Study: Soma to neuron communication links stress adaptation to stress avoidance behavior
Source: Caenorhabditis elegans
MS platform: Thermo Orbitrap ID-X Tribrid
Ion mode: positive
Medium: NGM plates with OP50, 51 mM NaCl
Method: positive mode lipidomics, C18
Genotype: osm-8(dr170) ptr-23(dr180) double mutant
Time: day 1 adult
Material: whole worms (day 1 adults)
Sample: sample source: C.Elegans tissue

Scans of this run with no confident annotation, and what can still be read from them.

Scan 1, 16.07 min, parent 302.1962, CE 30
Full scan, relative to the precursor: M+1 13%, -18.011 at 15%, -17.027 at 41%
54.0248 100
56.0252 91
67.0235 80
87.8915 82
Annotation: Best ion formula, uncertain: C15H28NO5+. A better scan would help confirm this. Some main peaks are unassigned, so the spectrum may be mixed.

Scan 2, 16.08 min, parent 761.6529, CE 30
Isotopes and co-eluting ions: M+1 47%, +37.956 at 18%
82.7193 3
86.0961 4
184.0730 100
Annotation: C43H90N2O6P+; most likely C43H89N2O6P as [M+H]+. No structure assigned. Class: Sphingolipids. Confidence 0.90.
Peak assignments: 184.0730: C5H15NO4P+; 86.0961: C5H12N+

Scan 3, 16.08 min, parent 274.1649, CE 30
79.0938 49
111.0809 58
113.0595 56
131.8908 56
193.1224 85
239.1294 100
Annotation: Best ion formula, uncertain: C13H24NO5+. A better scan would help confirm this. The spectrum may be mixed.

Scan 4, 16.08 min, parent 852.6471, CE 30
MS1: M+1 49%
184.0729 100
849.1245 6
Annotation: C49H91NO8P+; most likely C49H90NO8P as [M+H]+. No structure assigned. Class: Glycerophospholipids. A better scan would help confirm this. Confidence 0.83.
Peak assignments: 184.0729: C5H15NO4P+

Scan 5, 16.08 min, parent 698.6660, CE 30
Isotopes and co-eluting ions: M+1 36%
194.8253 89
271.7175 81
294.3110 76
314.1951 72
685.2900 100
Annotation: Best ion formula, uncertain: C43H88NO5+. Some main peaks are unassigned, so the spectrum may be mixed.

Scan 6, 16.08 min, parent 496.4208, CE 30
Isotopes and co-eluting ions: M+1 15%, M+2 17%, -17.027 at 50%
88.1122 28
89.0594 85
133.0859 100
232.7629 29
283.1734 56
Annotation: Best ion formula, uncertain: C26H58NO7+. Confidence 0.72.

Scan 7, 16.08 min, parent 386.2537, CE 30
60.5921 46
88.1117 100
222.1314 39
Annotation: Best ion formula, uncertain: C20H36NO6+. A better scan would help confirm this. Confidence 0.80. The spectrum may be mixed.
Peak assignments: 88.1117: C5H14N+

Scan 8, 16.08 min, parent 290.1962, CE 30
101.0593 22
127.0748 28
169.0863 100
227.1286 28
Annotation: C14H28NO5+; most likely C14H24O5 as [M+NH4]+. No structure assigned. The spectrum may be mixed.

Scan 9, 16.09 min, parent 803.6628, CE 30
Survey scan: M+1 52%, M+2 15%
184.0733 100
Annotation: Best ion formula, uncertain: C45H92N2O7P+. Confidence 0.72.
Peak assignments: 184.0733: C5H15NO4P+

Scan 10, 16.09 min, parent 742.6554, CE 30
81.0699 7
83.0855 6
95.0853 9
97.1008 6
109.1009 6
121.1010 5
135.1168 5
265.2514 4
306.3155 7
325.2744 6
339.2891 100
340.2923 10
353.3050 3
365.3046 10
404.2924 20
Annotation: Tentative formulas, best first: C44H88NO7+ 0.92. Under C44H88NO7+: fragments: 365.3046 C23H41O3+, 339.2891 C21H39O3+, 306.3155 C21H40N+, 265.2514 C18H33O+, 135.1168 C10H15+, 121.1010 C9H13+, 109.1009 C8H13+, 97.1008 C7H13+, 95.0853 C7H11+, 83.0855 C6H11+, 81.0699 C6H9+. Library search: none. The spectrum may be mixed.

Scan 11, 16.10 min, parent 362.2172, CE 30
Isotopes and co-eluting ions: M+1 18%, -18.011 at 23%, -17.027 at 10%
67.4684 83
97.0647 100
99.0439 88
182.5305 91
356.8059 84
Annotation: Composition C17H32NO7+; not identified further. Some main peaks are unassigned, so the spectrum may be mixed.

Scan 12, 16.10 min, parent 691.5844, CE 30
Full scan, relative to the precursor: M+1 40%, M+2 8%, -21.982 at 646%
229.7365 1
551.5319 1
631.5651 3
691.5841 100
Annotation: Best ion formula, uncertain: C41H80NaO6+. Confidence 0.54.
Peak assignments: 691.5841: C41H80NaO6+ precursor; 631.5651: C41H75O4+ (loss of H5NaO2)

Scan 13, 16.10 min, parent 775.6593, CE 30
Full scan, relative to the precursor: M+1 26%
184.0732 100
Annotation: Tentatively the lipid SM 39:1;O2 (C44H89N2O6P, [M+H]+). What was isolated is the M+2 isotope of that ion. Confidence 0.65.

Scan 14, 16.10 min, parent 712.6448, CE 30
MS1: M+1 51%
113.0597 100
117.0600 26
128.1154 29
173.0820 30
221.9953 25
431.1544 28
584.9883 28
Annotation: Best ion formula, uncertain: C43H86NO6+. A better scan would help confirm this.

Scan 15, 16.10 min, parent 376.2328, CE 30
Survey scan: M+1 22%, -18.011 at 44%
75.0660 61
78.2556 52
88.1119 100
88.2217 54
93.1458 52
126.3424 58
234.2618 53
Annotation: Best ion formula, uncertain: C18H34NO7+. A better scan would help confirm this. Some main peaks are unassigned, so the spectrum may be mixed.

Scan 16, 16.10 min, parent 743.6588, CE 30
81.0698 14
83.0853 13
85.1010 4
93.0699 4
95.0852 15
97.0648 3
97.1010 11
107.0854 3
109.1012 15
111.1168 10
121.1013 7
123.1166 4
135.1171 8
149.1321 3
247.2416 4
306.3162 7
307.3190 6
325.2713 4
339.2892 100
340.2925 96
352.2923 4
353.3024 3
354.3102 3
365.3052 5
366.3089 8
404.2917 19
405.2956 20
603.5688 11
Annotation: By mass alone: 135.1171 C10H15+, 121.1013 C9H13+, 111.1168 C8H15+, 109.1012 C8H13+, 97.1010 C7H13+, 95.0852 C7H11+, 83.0853 C6H11+, 81.0698 C6H9+. Formula: undetermined. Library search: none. The spectrum may be mixed.

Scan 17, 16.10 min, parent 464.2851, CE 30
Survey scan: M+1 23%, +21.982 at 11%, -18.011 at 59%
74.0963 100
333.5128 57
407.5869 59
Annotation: Best ion formula, uncertain: C22H42NO9+. This ion alone may not settle the call. Some main peaks are unassigned, so the spectrum may be mixed.

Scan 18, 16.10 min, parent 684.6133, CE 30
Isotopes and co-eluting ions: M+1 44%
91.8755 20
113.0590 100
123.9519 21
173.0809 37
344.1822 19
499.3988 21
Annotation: Best ion formula, uncertain: C41H82NO6+.
Peak assignments: 499.3988: C29H55O6+ (loss of C12H27N); 173.0809: C8H13O4+; 113.0590: C6H9O2+

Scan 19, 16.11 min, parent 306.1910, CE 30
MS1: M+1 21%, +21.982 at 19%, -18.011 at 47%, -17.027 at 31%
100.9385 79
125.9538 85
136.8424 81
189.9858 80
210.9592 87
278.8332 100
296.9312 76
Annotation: Best ion formula, uncertain: C14H28NO6+. This ion alone may not settle the call. Some main peaks are unassigned, so the spectrum may be mixed.
